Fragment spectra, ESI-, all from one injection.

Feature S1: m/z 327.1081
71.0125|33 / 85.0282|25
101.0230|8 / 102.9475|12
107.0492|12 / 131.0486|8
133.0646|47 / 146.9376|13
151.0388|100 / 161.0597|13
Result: The ion is C15H19O8-.

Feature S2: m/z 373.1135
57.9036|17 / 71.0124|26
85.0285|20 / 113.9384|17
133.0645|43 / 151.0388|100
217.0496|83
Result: The ion is C16H21O10-. Another ion of the same compound would help confirm this.

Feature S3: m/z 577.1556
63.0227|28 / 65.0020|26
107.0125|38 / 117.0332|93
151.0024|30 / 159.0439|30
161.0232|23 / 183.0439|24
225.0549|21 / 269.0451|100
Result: Rhoifolin, CC1OC(OC2C(Oc3cc(O)c4c(=O)cc(-c5ccc(O)cc5)oc4c3)OC(CO)C(O)C2O)C(O)C(O)C1O or a close isomer (C27H30O14, [M-H]-).

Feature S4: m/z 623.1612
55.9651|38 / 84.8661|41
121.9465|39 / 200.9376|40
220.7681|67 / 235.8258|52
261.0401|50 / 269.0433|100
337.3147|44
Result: Tentative composition C28H31O16-. Much of the strong signal is not assigned to this ion.

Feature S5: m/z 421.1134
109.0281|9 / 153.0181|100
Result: Ion C20H21O10-, likely [M-H]- of C20H22O10; structure open.

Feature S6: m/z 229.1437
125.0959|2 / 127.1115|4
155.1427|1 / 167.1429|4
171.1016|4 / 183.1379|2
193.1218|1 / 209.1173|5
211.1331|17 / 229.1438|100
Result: The ion is C12H21O4-.

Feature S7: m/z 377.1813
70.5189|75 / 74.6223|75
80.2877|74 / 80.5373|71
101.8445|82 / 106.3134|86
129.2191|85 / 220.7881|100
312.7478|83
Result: The ion is C17H29O9-. A better scan would help confirm this. Much of the strong signal is not assigned to this ion.

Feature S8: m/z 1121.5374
101.0230|12 / 113.0230|11
161.0445|6 / 275.0771|8 = C11H15O8-
457.3319|13 = C29H45O4- / 571.3636|7
589.3738|51 / 733.4152|15 = C40H61O12-
751.4269|100 = C40H63O13- / 913.4791|70 = C46H73O18-
Result: [M+HCOO]- of C52H84O23; a weak lead is CC1(O)CCC2(C(=O)OC3OC(CO)C(O)C(O)C3O)CCC3(C)C(=CCC4C5(C)CCC(OC6OCC(OC7OC(CO)C(O)C(O)C7O)C(O)C6OC6OC(CO)C(O)C(O)C6O)C(C)(C)C5CCC43C)C2C1 or something close to it. Class: Prenol lipids.
Possible structures for C52H84O23 [M+HCOO]- (probability): CC1(O)CCC2(C(=O)OC3OC(CO)C(O)C(O)C3O)CCC3(C)C(=CCC4C5(C)CCC(OC6OCC(OC7OC(CO)C(O)C(O)C7O)C(O)C6OC6OC(CO)C(O)C(O)C6O)C(C)(C)C5CCC43C)C2C1 0.09 | CC1(C)CCC2(C(=O)OC3OC(CO)C(O)C(O)C3O)CCC3(C)C(=CCC4C5(C)CCC(OC6OCC(OC7OC(CO)C(O)C(O)C7O)C(O)C6OC6OC(CO)C(O)C(O)C6O)C(C)(O)C5CCC43C)C2C1 (in silico) 0.03 | other 0.88
